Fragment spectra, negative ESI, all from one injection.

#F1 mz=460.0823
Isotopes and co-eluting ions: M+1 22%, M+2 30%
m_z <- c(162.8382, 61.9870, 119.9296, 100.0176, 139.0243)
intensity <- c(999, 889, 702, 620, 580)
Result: Likely inorganic or metal-containing ion. RT = 550 s Energy setting: 60.

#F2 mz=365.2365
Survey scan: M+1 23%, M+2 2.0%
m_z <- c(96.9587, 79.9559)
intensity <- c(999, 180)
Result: Composition C18H37O5S-; not identified further. RT = 584 s Energy setting: 60.

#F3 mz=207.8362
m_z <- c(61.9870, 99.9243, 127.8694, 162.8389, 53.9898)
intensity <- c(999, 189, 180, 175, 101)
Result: Likely inorganic or metal-containing ion. The spectrum may be mixed. RT = 567 s Energy setting: 60.

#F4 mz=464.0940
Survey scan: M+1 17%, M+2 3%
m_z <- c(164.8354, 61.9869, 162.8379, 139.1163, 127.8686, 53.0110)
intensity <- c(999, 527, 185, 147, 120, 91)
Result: Likely inorganic or metal-containing ion. RT = 527 s Energy setting: 60.

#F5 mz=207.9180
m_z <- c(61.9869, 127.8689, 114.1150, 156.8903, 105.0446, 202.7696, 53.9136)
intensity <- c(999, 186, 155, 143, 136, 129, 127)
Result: Likely inorganic or metal-containing ion. The spectrum may be mixed. RT = 567 s Energy setting: 60.

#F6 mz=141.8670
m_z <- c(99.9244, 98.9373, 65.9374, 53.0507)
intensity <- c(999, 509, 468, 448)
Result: Likely inorganic or metal-containing ion. RT = 546 s Energy setting: 60.

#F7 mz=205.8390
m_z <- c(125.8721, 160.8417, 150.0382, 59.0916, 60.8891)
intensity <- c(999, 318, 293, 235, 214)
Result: Likely inorganic or metal-containing ion. RT = 570 s Energy setting: 60.

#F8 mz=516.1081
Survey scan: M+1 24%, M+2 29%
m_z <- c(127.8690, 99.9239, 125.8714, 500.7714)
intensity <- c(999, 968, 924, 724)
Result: Likely inorganic or metal-containing ion. RT = 574 s Energy setting: 60.

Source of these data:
Organism: Rattus norvegicus
Instrument: Thermo Q Exactive Orbitrap
Preparation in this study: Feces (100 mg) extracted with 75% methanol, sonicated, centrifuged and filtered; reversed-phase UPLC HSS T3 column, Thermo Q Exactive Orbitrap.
Time: 2 weeks
Material: feces
Health: CCl4-induced liver fibrosis
Treatment: normal saline (CCl4 model control)
This injection: sample source: normal saline
Study: Bashaga Mongolian medicine anti-liver based on ' intestinal flora-tryptophan metabolism-liver axis ' Study on the mechanism of fiber action
